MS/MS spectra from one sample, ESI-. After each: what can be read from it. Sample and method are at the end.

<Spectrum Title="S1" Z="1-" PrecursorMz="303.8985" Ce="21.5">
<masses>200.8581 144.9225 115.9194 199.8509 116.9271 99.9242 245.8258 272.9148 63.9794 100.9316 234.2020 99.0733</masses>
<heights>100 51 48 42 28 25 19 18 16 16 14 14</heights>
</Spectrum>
Likely inorganic or metal-containing ion. tR 1060 s.

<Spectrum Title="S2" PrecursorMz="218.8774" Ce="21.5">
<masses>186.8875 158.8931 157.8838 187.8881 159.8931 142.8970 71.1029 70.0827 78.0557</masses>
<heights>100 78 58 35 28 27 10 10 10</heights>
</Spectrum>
Likely inorganic or metal-containing ion. tR 1062 s.

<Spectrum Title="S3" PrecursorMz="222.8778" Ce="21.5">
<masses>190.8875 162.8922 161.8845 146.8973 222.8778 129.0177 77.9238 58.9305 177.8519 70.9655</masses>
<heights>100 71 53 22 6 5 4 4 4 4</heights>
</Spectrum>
Likely inorganic or metal-containing ion. tR 1065 s.

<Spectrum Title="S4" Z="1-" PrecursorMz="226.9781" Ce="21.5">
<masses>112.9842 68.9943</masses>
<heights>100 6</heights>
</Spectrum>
Likely inorganic or metal-containing ion. This scan alone may not settle the call. tR 1061 s.

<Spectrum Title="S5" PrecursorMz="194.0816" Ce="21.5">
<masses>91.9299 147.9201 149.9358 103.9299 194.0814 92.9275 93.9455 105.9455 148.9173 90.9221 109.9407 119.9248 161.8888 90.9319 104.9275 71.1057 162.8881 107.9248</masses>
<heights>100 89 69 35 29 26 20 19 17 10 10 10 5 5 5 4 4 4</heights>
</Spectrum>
Likely inorganic or metal-containing ion. The spectrum may be mixed. tR 1066 s.

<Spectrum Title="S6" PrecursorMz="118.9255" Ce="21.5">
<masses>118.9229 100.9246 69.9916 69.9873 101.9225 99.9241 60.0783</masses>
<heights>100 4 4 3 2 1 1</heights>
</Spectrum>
Likely inorganic or metal-containing ion. This scan alone may not settle the call. tR 1060 s.

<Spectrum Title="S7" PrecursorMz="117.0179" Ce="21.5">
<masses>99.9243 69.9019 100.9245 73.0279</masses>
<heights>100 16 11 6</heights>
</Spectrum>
Likely inorganic or metal-containing ion. The spectrum may be mixed. tR 1058 s.

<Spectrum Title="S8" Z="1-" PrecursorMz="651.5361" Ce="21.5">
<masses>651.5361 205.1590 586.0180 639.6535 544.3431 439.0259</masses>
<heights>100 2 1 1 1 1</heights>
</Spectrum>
Best ion formula, uncertain: C43H71O4-. This scan alone may not settle the call. tR 1063 s.

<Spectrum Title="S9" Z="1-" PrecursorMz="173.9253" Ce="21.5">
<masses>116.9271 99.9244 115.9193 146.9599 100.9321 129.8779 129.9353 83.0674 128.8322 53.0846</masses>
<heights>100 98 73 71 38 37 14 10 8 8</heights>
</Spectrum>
Likely inorganic or metal-containing ion. tR 1058 s.

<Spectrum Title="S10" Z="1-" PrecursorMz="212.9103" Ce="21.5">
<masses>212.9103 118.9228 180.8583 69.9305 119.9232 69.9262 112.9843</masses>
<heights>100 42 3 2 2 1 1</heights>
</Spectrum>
Likely inorganic or metal-containing ion. tR 1059 s.

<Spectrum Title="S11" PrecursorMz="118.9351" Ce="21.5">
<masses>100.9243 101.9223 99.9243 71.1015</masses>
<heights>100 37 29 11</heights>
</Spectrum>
Likely inorganic or metal-containing ion. This scan alone may not settle the call. The spectrum may be mixed. tR 1061 s.

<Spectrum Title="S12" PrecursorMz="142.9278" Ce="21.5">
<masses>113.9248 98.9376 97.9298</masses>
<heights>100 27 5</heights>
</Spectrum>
Likely inorganic or metal-containing ion. This scan alone may not settle the call. tR 1063 s.

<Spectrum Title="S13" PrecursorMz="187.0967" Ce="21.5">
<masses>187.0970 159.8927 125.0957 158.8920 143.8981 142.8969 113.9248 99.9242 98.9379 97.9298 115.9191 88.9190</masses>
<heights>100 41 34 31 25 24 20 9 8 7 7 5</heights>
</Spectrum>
Likely inorganic or metal-containing ion. tR 1061 s.

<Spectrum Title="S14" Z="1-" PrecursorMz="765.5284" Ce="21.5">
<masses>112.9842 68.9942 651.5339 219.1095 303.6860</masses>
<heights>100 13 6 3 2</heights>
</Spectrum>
Best ion formula, uncertain: C45H72F3O6-. Another ion of the same compound would help confirm this. tR 1057 s.

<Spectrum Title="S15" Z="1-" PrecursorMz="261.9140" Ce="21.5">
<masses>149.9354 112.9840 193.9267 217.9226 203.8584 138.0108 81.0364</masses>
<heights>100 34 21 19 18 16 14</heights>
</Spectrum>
Likely inorganic or metal-containing ion. tR 1058 s.

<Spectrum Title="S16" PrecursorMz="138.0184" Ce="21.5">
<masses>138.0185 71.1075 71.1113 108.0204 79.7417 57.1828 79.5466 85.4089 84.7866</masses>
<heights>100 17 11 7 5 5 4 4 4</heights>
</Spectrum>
Likely inorganic or metal-containing ion. This scan alone may not settle the call. tR 1059 s.

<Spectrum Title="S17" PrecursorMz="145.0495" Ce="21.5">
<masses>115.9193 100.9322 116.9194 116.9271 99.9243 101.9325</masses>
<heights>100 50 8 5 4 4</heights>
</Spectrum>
Likely inorganic or metal-containing ion. The spectrum may be mixed. tR 1057 s.

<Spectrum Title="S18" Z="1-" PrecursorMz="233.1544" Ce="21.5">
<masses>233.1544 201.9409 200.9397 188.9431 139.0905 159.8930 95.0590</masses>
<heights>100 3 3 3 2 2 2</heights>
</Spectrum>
Likely inorganic or metal-containing ion. tR 1059 s.

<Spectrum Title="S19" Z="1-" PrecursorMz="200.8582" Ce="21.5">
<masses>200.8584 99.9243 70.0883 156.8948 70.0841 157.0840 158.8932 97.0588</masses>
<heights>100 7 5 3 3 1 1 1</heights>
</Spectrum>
Likely inorganic or metal-containing ion. tR 1063 s.

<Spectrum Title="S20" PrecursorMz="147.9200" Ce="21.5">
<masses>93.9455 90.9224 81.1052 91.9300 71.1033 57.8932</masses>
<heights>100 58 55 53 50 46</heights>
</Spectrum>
Likely inorganic or metal-containing ion. tR 1063 s.

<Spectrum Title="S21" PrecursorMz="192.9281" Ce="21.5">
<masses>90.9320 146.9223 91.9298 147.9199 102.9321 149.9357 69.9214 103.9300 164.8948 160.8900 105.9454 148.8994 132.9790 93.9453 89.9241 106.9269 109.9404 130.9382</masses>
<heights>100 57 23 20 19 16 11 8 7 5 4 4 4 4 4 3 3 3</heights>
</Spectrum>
Likely inorganic or metal-containing ion. tR 1057 s.

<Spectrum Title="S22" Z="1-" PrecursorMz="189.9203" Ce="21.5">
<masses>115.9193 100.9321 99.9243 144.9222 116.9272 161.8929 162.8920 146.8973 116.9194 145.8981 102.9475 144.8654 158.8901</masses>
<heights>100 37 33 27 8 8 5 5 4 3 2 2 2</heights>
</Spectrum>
Likely inorganic or metal-containing ion. tR 1058 s.

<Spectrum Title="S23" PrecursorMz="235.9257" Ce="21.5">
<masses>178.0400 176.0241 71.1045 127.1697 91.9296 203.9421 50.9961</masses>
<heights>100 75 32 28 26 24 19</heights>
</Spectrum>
Likely inorganic or metal-containing ion. This scan alone may not settle the call. tR 1063 s.

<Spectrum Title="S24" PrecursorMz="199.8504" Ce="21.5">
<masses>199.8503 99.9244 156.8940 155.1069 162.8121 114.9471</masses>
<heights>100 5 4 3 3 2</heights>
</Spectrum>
Likely inorganic or metal-containing ion. tR 1062 s.

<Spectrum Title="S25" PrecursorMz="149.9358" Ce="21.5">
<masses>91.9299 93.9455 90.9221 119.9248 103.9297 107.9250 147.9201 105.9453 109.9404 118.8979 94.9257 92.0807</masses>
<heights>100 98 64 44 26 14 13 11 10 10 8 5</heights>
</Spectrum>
Likely inorganic or metal-containing ion. tR 1062 s.

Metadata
Source: Solanum lycopersicum
MS platform: Thermo Q Exactive Plus Orbitrap
Study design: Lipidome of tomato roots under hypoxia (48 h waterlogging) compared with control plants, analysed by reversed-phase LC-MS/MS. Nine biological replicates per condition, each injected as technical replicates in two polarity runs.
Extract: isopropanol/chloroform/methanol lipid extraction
Treatment: control (no waterlogging)
Strain: Moneymaker
Method: C30 reversed phase, negative mode
Material: roots
Dataset: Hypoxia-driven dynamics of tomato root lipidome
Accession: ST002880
